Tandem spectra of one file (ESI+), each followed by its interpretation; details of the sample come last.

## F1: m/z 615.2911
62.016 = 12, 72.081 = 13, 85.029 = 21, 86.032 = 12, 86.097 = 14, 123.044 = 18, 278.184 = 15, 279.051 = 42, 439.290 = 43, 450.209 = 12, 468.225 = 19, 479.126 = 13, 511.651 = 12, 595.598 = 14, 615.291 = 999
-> Likely formula C31H40N6O6 ([M+Na]+, ion C31H40N6NaO6+). This scan alone may not settle the call. Confidence 0.84. Observed at 5.4 min. Collision energy 30.
Peak formulas, by exact mass: 72.081 C4H10N+ | 85.029 C4H5O2+ | 86.097 C5H12N+ | 123.044 C7H7O2+ | 278.184 C13H25N3NaO2+ | 468.225 C24H30N5O5+ | 615.291 precursor

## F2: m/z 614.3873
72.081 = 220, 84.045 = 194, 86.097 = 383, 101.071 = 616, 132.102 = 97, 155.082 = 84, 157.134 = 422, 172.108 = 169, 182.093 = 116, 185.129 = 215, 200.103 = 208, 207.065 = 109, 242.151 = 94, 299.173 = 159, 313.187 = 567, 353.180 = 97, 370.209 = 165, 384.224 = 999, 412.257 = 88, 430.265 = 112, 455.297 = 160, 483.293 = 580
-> [M+H]+ of C28H51N7O8; a weak lead is CCC(C)C(NC(=O)C(NC(=O)C(C)NC(=O)C(C)N)C(C)C)C(=O)NC(CCC(N)=O)C(=O)NC(CC(C)C)C(=O)O or something close to it. Likely class: Carboxylic acids and derivatives. Confidence 0.52. Observed at 5.3 min. Collision energy 30.
Peak formulas, by exact mass: 72.081 C4H10N+ | 84.045 C4H6NO+ | 86.097 C5H12N+ | 101.071 C4H9N2O+ | 132.102 C6H14NO2+ | 155.082 C7H11N2O2+ | 157.134 C8H17N2O+ | 172.108 C7H14N3O2+ | 182.093 C8H12N3O2+ | 185.129 C9H17N2O2+ | 200.103 C8H14N3O3+ | 207.065 C11H11O4+ | 242.151 C11H20N3O3+ | 313.187 C14H25N4O4+ | 370.209 C16H28N5O5+ | 384.224 C17H30N5O5+ | 455.297 C21H39N6O5+ | 483.293 C22H39N6O6+

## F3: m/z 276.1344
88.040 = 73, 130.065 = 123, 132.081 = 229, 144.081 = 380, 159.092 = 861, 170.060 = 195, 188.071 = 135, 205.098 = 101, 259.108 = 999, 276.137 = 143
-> [M+H]+ of C14H17N3O3; a weak lead is tryptophylalanine, CC(NC(=O)C(N)Cc1c[nH]c2ccccc12)C(=O)O or something close to it. Likely class: Carboxylic acids and derivatives. Confidence 0.61. Observed at 5.2 min. Collision energy 30.
Structure candidates for C14H17N3O3 [M+H]+, most likely first: tryptophylalanine, CC(NC(=O)C(N)Cc1c[nH]c2ccccc12)C(=O)O, p=61% | Alanyl-tryptophan, CC(N)C(=O)NC(Cc1c[nH]c2ccccc12)C(=O)O, p=4% | not listed, p=35%
Peak formulas, by exact mass: 88.040 C3H6NO2+ | 130.065 C9H8N+ | 132.081 C9H10N+ | 144.081 C10H10N+ | 159.092 C10H11N2+ | 170.060 C11H8NO+ | 188.071 C11H10NO2+ | 205.098 C11H13N2O2+ | 259.108 C14H15N2O3+ | 276.137 precursor

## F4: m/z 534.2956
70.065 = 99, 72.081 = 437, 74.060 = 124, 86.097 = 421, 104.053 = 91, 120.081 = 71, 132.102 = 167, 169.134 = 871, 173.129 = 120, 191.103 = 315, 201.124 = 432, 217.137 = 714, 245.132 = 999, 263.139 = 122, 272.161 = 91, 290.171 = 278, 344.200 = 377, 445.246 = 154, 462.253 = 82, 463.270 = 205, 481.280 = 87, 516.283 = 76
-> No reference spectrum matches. Formula candidates: C23H44N5O7S+, score 0.52. Top candidate: [M+H]+ of C23H43N5O7S. Assuming C23H44N5O7S+: fragments: 344.200 C16H30N3O3S+, 290.171 C12H24N3O5+, 272.161 C12H22N3O4+, 263.139 C14H19N2O3+, 217.137 C10H21N2OS+, 201.124 C9H17N2O3+, 191.103 C7H15N2O4+, 173.129 C8H17N2O2+, 169.134 C9H17N2O+, 132.102 C6H14NO2+, 120.081 C8H10N+, 104.053 C4H10NS+, 86.097 C5H12N+, 74.060 C3H8NO+, 72.081 C4H10N+, 70.065 C4H8N+. Observed at 5.0 min. Collision energy 30.

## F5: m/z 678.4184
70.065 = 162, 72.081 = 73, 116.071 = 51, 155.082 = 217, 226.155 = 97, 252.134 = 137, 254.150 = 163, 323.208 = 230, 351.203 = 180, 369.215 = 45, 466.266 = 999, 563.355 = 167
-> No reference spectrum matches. Formula candidates: C33H56N7O8+, score 0.20. Small ions: 155.082 C7H11N2O2+, 116.071 C5H10NO2+, 72.081 C4H10N+, 70.065 C4H8N+. Possible markers: 70.065 (proline immonium). Observed at 5.1 min. Collision energy 30.

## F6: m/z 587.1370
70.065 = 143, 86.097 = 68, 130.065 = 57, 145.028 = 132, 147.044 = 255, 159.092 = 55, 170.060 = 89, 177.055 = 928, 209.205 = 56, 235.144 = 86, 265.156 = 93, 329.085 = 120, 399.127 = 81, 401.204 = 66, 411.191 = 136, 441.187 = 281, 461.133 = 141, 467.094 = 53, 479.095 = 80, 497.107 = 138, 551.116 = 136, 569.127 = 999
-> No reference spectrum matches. No confident formula. Neutral losses: H2O to 569.127. Small ions: 130.065 C9H8N+, 86.097 C5H12N+, 70.065 C4H8N+. The spectrum may be mixed. Observed at 5.1 min. Collision energy 30.

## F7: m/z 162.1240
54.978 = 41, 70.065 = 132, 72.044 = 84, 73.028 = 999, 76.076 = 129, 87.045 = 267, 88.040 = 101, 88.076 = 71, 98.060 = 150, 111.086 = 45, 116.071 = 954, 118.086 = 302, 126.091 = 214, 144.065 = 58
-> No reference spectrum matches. Formula candidates: C6H16N3O2+, score 0.58. Top candidate: [M+H]+ of C6H15N3O2. Assuming C6H16N3O2+: main product ions: 118.086 C5H12NO2+, 116.071 C5H10NO2+, 98.060 C5H8NO+, 88.076 C4H10NO+, 88.040 C3H6NO2+, 87.045 C4H7O2+, 76.076 C3H10NO+, 73.028 C3H5O2+, 72.044 C3H6NO+, 70.065 C4H8N+. Observed at 5.6 min. Collision energy 30.

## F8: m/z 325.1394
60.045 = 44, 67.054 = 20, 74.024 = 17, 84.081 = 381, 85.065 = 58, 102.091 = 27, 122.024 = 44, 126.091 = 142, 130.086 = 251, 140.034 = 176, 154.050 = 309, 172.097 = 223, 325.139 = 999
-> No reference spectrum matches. Formula candidates: C15H21N2O6+, score 0.76. Top candidate: [M+H]+ of C15H20N2O6. Assuming C15H21N2O6+: fragments: 172.097 C8H14NO3+, 154.050 C7H8NO3+, 140.034 C6H6NO3+, 130.086 C6H12NO2+, 126.091 C7H12NO+, 122.024 C6H4NO2+, 102.091 C5H12NO+, 85.065 C5H9O+, 84.081 C5H10N+, 74.024 C2H4NO2+, 67.054 C5H7+, 60.045 C2H6NO+. Observed at 5.2 min. Collision energy 30.

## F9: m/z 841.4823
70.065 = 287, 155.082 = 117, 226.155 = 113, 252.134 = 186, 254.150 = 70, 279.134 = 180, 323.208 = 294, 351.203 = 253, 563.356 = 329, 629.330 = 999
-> Likely formula C42H64N8O10 ([M+H]+, ion C42H65N8O10+). Confidence 0.77. Observed at 5.2 min. Collision energy 30.
Peak formulas, by exact mass: 70.065 C4H8N+ | 155.082 C7H11N2O2+ | 226.155 C11H20N3O2+ | 252.134 C12H18N3O3+ | 254.150 C12H20N3O3+ | 279.134 C14H19N2O4+ | 323.208 C16H27N4O3+ | 351.203 C17H27N4O4+ | 629.330 C31H45N6O8+

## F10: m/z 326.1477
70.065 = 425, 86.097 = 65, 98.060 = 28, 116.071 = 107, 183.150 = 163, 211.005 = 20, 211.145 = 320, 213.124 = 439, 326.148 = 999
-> [M+K]+ of C13H25N3O4; a weak lead is Ile-Gly-Val, CCC(C)C(N)C(=O)NCC(=O)NC(C(=O)O)C(C)C or something close to it. Likely class: Polypeptides. This ion alone may not settle the call. Confidence 0.51. Observed at 5.4 min. Collision energy 30.
Peak formulas, by exact mass: 70.065 C4H8N+ | 86.097 C5H12N+ | 98.060 C5H8NO+ | 116.071 C5H10NO2+ | 183.150 C10H19N2O+ | 211.145 C11H19N2O2+ | 213.124 C10H17N2O3+ | 326.148 precursor

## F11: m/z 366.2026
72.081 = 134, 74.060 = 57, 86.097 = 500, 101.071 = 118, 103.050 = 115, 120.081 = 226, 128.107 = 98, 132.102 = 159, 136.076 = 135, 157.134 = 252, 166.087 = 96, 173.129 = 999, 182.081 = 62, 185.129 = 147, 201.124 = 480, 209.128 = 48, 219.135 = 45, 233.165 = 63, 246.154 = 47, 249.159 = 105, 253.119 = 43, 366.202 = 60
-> [M+H]+ of C18H27N3O5; a weak lead is Leu-Ser-Phe, CC(C)CC(N)C(=O)NC(CO)C(=O)NC(Cc1ccccc1)C(=O)O or something close to it. Confidence 0.51. Observed at 5.1 min. Collision energy 30.
Peak formulas, by exact mass: 72.081 C4H10N+ | 74.060 C3H8NO+ | 86.097 C5H12N+ | 101.071 C4H9N2O+ | 103.050 C3H7N2O2+ | 120.081 C8H10N+ | 128.107 C7H14NO+ | 132.102 C6H14NO2+ | 136.076 C8H10NO+ | 157.134 C8H17N2O+ | 166.087 C9H12NO2+ | 173.129 C8H17N2O2+ | 182.081 C9H12NO3+ | 185.129 C9H17N2O2+ | 201.124 C9H17N2O3+ | 209.128 C11H17N2O2+ | 219.135 C9H19N2O4+ | 233.165 C14H21N2O+ | 249.159 C14H21N2O2+ | 253.119 C12H17N2O4+ | 366.202 precursor

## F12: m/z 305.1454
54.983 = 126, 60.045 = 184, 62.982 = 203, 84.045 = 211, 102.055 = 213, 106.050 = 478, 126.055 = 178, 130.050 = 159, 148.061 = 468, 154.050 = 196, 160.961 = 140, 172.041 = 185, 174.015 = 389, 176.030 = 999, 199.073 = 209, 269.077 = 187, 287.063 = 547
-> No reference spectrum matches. No confident formula. Small ions: 154.050 C7H8NO3+, 148.061 C5H10NO4+, 130.050 C5H8NO3+, 126.055 C6H8NO2+, 106.050 C3H8NO3+, 102.055 C4H8NO2+, 60.045 C2H6NO+. Observed at 5.0 min. Collision energy 30.

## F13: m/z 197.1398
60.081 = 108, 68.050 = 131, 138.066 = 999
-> Likely formula C9H16N4O ([M+H]+, ion C9H17N4O+). Confidence 0.81. Observed at 5.5 min. Collision energy 30.
Peak formulas, by exact mass: 60.081 C3H10N+ | 68.050 C4H6N+ | 138.066 C6H8N3O+

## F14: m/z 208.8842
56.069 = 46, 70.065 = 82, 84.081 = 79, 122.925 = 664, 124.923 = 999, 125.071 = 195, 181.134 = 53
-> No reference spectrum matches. No confident formula. Observed at 5.5 min. Collision energy 30.

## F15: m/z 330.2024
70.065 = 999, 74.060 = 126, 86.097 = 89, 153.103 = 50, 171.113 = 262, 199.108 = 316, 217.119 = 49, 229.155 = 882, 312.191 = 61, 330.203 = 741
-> Likely formula C15H27N3O5 ([M+H]+, ion C15H28N3O5+). Likely class: Carboxylic acids and derivatives. Confidence 0.99. Observed at 5.3 min. Collision energy 30.
Structure candidates for C15H27N3O5 [M+H]+, most likely first: Thr-Pro-Ile, CCC(C)C(NC(=O)C1CCCN1C(=O)C(N)C(C)O)C(=O)O, p=27% | Thr-Pro-Leu, CC(C)CC(NC(=O)C1CCCN1C(=O)C(N)C(C)O)C(=O)O, p=15% | not listed, p=58%
Peak formulas, by exact mass: 70.065 C4H8N+ | 74.060 C3H8NO+ | 86.097 C5H12N+ | 153.103 C8H13N2O+ | 171.113 C8H15N2O2+ | 199.108 C9H15N2O3+ | 217.119 C9H17N2O4+ | 229.155 C11H21N2O3+ | 312.191 C15H26N3O4+ | 330.203 precursor

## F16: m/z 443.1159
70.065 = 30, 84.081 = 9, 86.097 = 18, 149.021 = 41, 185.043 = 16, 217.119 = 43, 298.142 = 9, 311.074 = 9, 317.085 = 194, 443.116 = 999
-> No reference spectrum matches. No confident formula. Small ions: 86.097 C5H12N+, 70.065 C4H8N+. Possible markers: 70.065 (proline immonium). Observed at 5.1 min. Collision energy 30.

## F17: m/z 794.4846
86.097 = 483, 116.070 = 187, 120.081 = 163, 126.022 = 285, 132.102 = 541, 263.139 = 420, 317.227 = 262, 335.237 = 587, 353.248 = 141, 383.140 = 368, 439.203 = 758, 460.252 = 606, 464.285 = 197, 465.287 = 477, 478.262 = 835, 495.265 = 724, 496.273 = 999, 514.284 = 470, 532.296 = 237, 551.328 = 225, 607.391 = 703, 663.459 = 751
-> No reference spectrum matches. No confident formula. Small ions: 132.102 C6H14NO2+, 120.081 C8H10N+, 116.070 C5H10NO2+, 86.097 C5H12N+. Possible markers: 120.081 (phenylalanine immonium), 86.097 (leucine or isoleucine immonium). Observed at 5.0 min. Collision energy 30.

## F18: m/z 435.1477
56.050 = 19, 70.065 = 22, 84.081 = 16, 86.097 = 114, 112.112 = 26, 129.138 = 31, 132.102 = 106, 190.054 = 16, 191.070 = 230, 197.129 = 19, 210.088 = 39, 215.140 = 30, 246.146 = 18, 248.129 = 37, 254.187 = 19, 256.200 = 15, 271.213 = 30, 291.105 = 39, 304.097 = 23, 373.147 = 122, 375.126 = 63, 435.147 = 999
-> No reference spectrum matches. No confident formula. Neutral losses: C2H4O2 to 375.126. Small ions: 132.102 C6H14NO2+, 129.138 C7H17N2+, 112.112 C7H14N+, 86.097 C5H12N+, 84.081 C5H10N+, 70.065 C4H8N+, 56.050 C3H6N+. Possible markers: 86.097 (leucine or isoleucine immonium). Observed at 5.3 min. Collision energy 30.

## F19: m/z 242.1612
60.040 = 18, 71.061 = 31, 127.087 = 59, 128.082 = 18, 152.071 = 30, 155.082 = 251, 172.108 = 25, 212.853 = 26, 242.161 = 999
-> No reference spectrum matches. Formula candidates: C10H20N5O2+, score 0.85. Top candidate: [M+H]+ of C10H19N5O2. Assuming C10H20N5O2+: fragment formulas: 172.108 C7H14N3O2+, 155.082 C7H11N2O2+, 152.071 C8H10NO2+, 128.082 C5H10N3O+, 127.087 C6H11N2O+, 71.061 C3H7N2+. Observed at 5.5 min. Collision energy 30.

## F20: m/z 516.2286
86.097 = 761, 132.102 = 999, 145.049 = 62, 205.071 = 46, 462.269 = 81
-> Tentative composition C20H38NO14+. Confidence 0.82. Observed at 5.3 min. Collision energy 30.
Peak formulas, by exact mass: 86.097 C5H12N+ | 132.102 C6H14NO2+ | 145.049 C6H9O4+ | 205.071 C8H13O6+

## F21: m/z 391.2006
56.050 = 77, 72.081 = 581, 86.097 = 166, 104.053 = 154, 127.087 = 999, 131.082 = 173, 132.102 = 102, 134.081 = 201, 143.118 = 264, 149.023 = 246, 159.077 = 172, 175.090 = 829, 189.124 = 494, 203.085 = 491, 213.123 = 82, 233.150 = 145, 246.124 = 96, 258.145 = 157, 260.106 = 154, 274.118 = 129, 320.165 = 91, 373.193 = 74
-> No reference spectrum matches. No confident formula. Small ions: 159.077 C6H11N2O3+, 143.118 C7H15N2O+, 134.081 C5H12NO3+, 132.102 C6H14NO2+, 131.082 C5H11N2O2+, 127.087 C6H11N2O+, 86.097 C5H12N+, 72.081 C4H10N+, 56.050 C3H6N+. Possible markers: 86.097 (leucine or isoleucine immonium). Observed at 5.1 min. Collision energy 30.

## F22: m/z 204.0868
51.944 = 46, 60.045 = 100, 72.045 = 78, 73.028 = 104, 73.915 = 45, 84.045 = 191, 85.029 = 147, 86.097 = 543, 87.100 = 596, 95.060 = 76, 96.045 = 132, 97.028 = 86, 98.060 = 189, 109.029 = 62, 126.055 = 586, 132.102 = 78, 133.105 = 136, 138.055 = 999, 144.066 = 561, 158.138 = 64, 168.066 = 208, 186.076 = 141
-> [M+H-H2O]+ of C8H15NO6; a weak lead is N-acetylglucosamine, CC(=O)NC1C(O)OC(CO)C(O)C1O or something close to it. Likely class: Organooxygen compounds. Confidence 0.64. The spectrum may be mixed. Observed at 5.5 min. Collision energy 30.
Structure candidates for C8H15NO6 [M+H-H2O]+, most likely first: N-acetylglucosamine, CC(=O)NC1C(O)OC(CO)C(O)C1O, p=11% | N-Acetyl-D-Mannosamine, CC(=O)NC(C=O)C(O)C(O)C(O)CO, p=10% | not listed, p=79%
Peak formulas, by exact mass: 60.045 C2H6NO+ | 72.045 C3H6NO+ | 73.028 C3H5O2+ | 84.045 C4H6NO+ | 85.029 C4H5O2+ | 86.097 C5H12N+ | 96.045 C5H6NO+ | 97.028 C5H5O2+ | 98.060 C5H8NO+ | 109.029 C6H5O2+ | 126.055 C6H8NO2+ | 132.102 C6H14NO2+ | 138.055 C7H8NO2+ | 144.066 C6H10NO3+ | 168.066 C8H10NO3+ | 186.076 C8H12NO4+

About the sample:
Mass spectrometer: Thermo Q Exactive HF hybrid Orbitrap
Study design: Mice of the genetically resistant CBA/J strain were switched for two days to a free L-amino acid diet, a casein diet or vivarium chow, without infection. Small intestinal content metabolomics asks how dietary amino acids change the gut metabolome that supports Salmonella Typhimurium colonization.
Sample metadata: run type: pooled QC; chromatography: HILIC; XBridge BEH Amide (100 x 2.1mm,2.5um); material: Feces
Project: Short-term alterations in dietary amino acids override host genetic susceptibility and reveal mechanisms of Salmonella Typhimurium small intestine colonization
